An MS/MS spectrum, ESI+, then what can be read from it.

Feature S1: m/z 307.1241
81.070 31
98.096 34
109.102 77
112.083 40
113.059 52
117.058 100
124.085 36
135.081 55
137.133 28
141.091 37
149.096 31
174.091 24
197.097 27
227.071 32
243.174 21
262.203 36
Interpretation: Fragments with one fitting formula: 98.096 C6H12N+, 81.070 C6H9+. Formula: undetermined. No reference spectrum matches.
